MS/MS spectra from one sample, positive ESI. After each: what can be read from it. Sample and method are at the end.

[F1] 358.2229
358.2227:100[C18H32NO6+ (precursor)] 179.1069:18[C11H15O2+] 133.1013:6[C10H13+] 148.0041:5 281.1386:4[C15H21O5+ (C3H11NO lost)] 335.0769:3 151.1118:3[C10H15O+] 329.0688:2 221.0107:2 161.0961:2[C11H13O+] 223.0266:2 340.1197:2 60.0808:2[C3H10N+] 251.0216:1
What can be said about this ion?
C18H32NO6+; most likely C18H31NO6 as [M+H]+. No structure assigned. (p = 0.74). Collision energy 20.

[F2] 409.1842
409.1840:100[C19H30NaO8+ (precursor)] 233.1159:8[C12H18NaO3+] 233.1521:2[C13H22NaO2+]
Annotation?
C19H30NaO8+; most likely C19H30O8 as [M+Na]+. No structure assigned. This scan alone may not settle the call. (p = 0.88). Collision energy 20.

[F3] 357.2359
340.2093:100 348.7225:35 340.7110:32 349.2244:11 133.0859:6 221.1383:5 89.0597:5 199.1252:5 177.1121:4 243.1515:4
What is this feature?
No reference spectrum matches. No confident formula. Precursor loses NH3 to 340.2093. Low-mass fragments fit 133.0859 C6H13O3+. Collision energy 10.

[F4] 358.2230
358.2227:100[C18H32NO6+ (precursor)] 317.0699:21 179.1069:18[C11H15O2+] 133.1014:5[C10H13+] 335.0805:5 281.1386:5[C15H21O5+ (C3H11NO lost)] 148.0041:4 151.1119:3[C10H15O+] 173.0962:3[C12H13O+] 60.0809:3[C3H10N+] 340.1194:2 161.0962:2[C11H13O+] 141.0183:2[C6H5O4+] 290.0327:2
Identity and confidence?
C18H32NO6+; most likely C18H31NO6 as [M+H]+. No structure assigned. This scan alone may not settle the call. (p = 0.76). Collision energy 20.

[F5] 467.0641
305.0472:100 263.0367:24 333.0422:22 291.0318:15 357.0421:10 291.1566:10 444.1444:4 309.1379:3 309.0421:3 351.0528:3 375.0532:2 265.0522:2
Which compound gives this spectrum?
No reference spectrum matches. Candidate ion formulas, none certain: C19H16N4NaO7S+, score 0.14. Precursor loses C6H8O6 to 291.0318. Collision energy 30.

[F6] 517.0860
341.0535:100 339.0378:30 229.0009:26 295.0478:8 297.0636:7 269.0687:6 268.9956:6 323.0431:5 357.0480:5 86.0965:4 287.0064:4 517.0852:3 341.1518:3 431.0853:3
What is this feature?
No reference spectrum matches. Candidate ion formulas, none certain: C19H22N2O13P+, score 0.10. Precursor loses C6H8O6 to 341.0535. Collision energy 25.

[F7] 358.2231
358.2231:100[C18H32NO6+ (precursor)] 317.0700:26 179.1071:14[C11H15O2+] 281.1389:13[C15H21O5+ (C3H11NO lost)] 151.1120:6[C10H15O+] 335.0802:6 133.1013:4[C10H13+] 273.0884:4 290.0327:3 60.0808:3[C3H10N+] 173.0960:3[C12H13O+] 197.1174:3[C11H17O3+] 133.0861:2[C6H13O3+] 135.1170:2[C10H15+]
What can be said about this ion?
C18H32NO6+; most likely C18H31NO6 as [M+H]+. No structure assigned. This scan alone may not settle the call. (p = 0.76). Collision energy 20.

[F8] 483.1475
483.1475:100[C20H28NaO12+ (precursor)] 465.1370:35[C20H26NaO11+ (H2O lost)] 247.0965:33[C14H15O4+] 403.1363:18[C19H24NaO8+ (CH4O4 lost)] 119.0105:12[C5H4NaO2+] 307.1154:6[C14H20NaO6+] 61.0397:6 362.0777:4 447.1265:4 442.0331:3 460.0437:2 307.0846:2 325.0960:2 289.1045:1
What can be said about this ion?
C20H28NaO12+; most likely C20H28O12 as [M+Na]+. No structure assigned. (p = 0.79). Collision energy 20.

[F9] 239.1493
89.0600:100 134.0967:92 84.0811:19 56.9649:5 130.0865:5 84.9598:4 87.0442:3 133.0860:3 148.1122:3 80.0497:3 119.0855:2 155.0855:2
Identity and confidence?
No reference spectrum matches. No confident formula. Low-mass fragments fit 134.0967 C9H12N+, 89.0600 C4H9O2+, 84.0811 C5H10N+. Collision energy 40.

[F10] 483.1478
483.1474:100[C20H28NaO12+ (precursor)] 465.1369:9[C20H26NaO11+ (H2O lost)] 403.1359:1[C19H24NaO8+ (CH4O4 lost)] 307.1162:1[C14H20NaO6+]
Which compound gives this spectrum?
C20H28NaO12+; most likely C20H28O12 as [M+Na]+. No structure assigned. This scan alone may not settle the call. (p = 0.74). Collision energy 15.

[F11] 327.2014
89.0598:100[C4H9O2+] 252.9100:23 84.9597:16 98.9840:14 56.9648:11 95.0491:8[C6H7O+] 234.8992:7 87.0440:6[C4H7O2+] 152.0618:5 67.0541:5[C5H7+] 270.9204:5 105.0696:5[C8H9+] 233.0353:4
Annotation?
Tentatively heptaethylene glycol, OCCOCCOCCOCCOCCOCCOCCO (C14H30O8, [M+H]+). (p = 0.63). Collision energy 50.
Candidates for C14H30O8 [M+H]+, with the chance of each: heptaethylene glycol, OCCOCCOCCOCCOCCOCCOCCO, p=0.63; other, p=0.37

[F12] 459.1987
459.1996:100[C20H31N2O10+ (precursor)] 166.0864:25[C9H12NO2+] 334.1152:11 133.0857:4[C6H13O3+] 353.7914:2 434.7402:2 308.7646:2 89.0594:2[C4H9O2+] 91.0902:2 181.9097:2 234.2807:2 422.7259:2 339.0046:2 149.0128:2
What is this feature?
Tentative composition C20H31N2O10+. This scan alone may not settle the call. (p = 0.69). Collision energy 10.

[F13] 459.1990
459.1983:100[C20H31N2O10+ (precursor)] 166.0865:23[C9H12NO2+] 334.1148:8[C13H20NO9+] 381.1535:4 363.1443:3[C19H23O7+ (CH8N2O3 lost)] 362.6886:2 215.1051:2 400.3322:2 397.2230:2 139.1177:1 343.8482:1 354.8558:1 441.0320:1 417.9666:1
Annotation?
Tentative composition C20H31N2O10+. This scan alone may not settle the call. (p = 0.64). Collision energy 10.

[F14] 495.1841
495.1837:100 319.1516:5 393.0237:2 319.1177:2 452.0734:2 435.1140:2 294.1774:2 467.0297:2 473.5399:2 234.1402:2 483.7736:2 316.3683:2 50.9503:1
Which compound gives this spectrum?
Tentative composition C22H32NaO11+. Collision energy 10.

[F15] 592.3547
592.3539:100[C25H54NO14+ (precursor)] 575.3268:21[C25H51O14+ (NH3 lost)] 205.1066:4[C9H17O5+] 73.0284:3[C3H5O2+] 249.1331:3[C11H21O6+] 177.1124:3[C8H17O4+] 89.0596:2[C4H9O2+] 329.1045:2 343.6512:2 289.1502:2 547.3314:2 485.4435:2 154.9939:2 133.0858:2[C6H13O3+]
Identity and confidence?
C25H54NO14+; most likely C25H50O14 as [M+NH4]+. No structure assigned. Likely class: Carboxylic acids and derivatives. This scan alone may not settle the call. (p = 0.91). Collision energy 10.
Candidates for C25H50O14 [M+NH4]+, with the chance of each: O=COCCOCCOCCOCCOCCOCCOCCOCCOCCOCCOCCOCCO (in silico), p=0.17; COC(=O)COCCOCCOCCOCCOCCOCCOCCOCCOCCOCCOCCO, p=0.04; O=C(O)CCOCCOCCOCCOCCOCCOCCOCCOCCOCCOCCOCCO, p=0.04; other, p=0.75

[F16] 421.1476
421.1467:100[C19H26NaO9+ (precursor)] 259.0942:26[C13H16NaO4+] 245.1149:12[C13H18NaO3+] 178.2261:5 379.1016:4[C16H20NaO9+ (C3H6 lost)] 245.0795:4[C12H14NaO4+] 98.0600:3 245.1290:2 281.1023:2[C14H17O6+] 403.1384:1 137.8891:1 346.1539:1 150.0267:1 383.1247:1
Best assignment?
Tentative composition C19H26NaO9+. (p = 0.73). Collision energy 15.

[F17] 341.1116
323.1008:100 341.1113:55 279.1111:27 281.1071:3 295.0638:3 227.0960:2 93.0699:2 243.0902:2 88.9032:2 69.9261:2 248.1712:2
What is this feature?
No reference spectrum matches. Candidate ion formulas, none certain: C12H22ClN2O7+, score 0.15. Precursor loses H2O to 323.1008. Collision energy 20.

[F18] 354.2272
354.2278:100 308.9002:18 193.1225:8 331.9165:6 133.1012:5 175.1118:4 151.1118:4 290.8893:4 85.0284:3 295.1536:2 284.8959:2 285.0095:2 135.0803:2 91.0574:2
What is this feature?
Tentative composition C19H32NO5+. This scan alone may not settle the call. Collision energy 20.

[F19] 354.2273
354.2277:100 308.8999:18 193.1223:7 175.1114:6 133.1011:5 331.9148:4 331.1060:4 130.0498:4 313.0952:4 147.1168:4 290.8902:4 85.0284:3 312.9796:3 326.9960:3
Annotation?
Tentative composition C19H32NO5+. This scan alone may not settle the call. Collision energy 20.

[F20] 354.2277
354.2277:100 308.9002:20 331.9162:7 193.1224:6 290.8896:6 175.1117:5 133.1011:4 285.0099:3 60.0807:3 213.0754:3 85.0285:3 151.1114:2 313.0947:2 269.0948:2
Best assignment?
Tentative composition C19H32NO5+. This scan alone may not settle the call. Collision energy 20.

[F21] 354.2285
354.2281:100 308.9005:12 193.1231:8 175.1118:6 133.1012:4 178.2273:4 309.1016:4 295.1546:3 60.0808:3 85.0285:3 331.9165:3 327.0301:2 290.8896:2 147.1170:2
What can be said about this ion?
Tentative composition C19H32NO5+. This scan alone may not settle the call. Collision energy 20.

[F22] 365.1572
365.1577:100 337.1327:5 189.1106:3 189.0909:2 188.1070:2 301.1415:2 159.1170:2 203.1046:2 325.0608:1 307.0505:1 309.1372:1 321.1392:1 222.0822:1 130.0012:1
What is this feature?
Tentative composition C14H30KO8+. This ion alone may not settle the call. Collision energy 20.

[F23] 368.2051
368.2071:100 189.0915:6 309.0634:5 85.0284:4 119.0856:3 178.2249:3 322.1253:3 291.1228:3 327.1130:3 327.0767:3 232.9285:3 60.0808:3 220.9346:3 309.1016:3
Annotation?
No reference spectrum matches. No confident formula. Low-mass fragments fit 119.0856 C9H11+, 85.0284 C4H5O2+, 60.0808 C3H10N+. Collision energy 20.

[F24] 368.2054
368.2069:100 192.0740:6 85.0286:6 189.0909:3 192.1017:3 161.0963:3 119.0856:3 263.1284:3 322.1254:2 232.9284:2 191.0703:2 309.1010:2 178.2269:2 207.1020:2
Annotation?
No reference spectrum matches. No confident formula. Low-mass fragments fit 119.0856 C9H11+, 85.0286 C4H5O2+. Collision energy 20.

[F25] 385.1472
209.1153:100[C10H18NaO3+] 385.1476:36[C16H26NaO9+ (precursor)] 232.9284:4 199.0216:4[C6H8NaO6+] 361.8280:4 263.2424:3 220.1755:3 298.8944:3 239.9960:3 242.7332:2
Annotation?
C16H26NaO9+; most likely C16H26O9 as [M+Na]+. No structure assigned. This scan alone may not settle the call. (p = 0.91). Collision energy 20.

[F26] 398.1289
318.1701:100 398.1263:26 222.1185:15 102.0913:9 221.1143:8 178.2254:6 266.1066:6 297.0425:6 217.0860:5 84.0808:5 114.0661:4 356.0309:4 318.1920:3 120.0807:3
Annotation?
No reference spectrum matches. Candidate ion formulas, none certain: C19H26ClNO4P+, score 0.10. Low-mass fragments fit 102.0913 C5H12NO+. Collision energy 20.

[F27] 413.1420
237.1100:100[C11H18NaO4+] 413.1420:66[C17H26NaO10+ (precursor)] 255.0907:7 333.1307:4[C16H22NaO6+ (CH4O4 lost)] 219.1379:4 139.0437:2 107.9876:2 395.1283:2 237.0448:2
Best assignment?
Tentative composition C17H26NaO10+. This scan alone may not settle the call. (p = 0.70). Collision energy 20.

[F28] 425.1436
425.1440:100[C20H25O10+ (precursor)] 249.1117:56[C14H17O4+] 231.1017:35[C14H15O3+] 207.1018:27[C12H15O3+] 407.1342:22[C20H23O9+ (H2O lost)] 267.1229:19[C14H19O5+] 195.0762:16 402.0169:14 249.1478:11 221.1174:10[C13H17O3+] 231.1378:10[C15H19O2+] 365.1263:10 384.0053:8 141.0184:8[C6H5O4+]
What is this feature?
Tentative composition C20H25O10+. This scan alone may not settle the call. (p = 0.81). Collision energy 20.

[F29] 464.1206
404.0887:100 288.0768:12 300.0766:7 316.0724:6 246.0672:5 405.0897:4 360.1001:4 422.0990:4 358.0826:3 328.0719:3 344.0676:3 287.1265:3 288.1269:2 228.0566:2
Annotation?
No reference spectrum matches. No confident formula. Collision energy 20.

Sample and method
Source given for the study: Homo sapiens
Project: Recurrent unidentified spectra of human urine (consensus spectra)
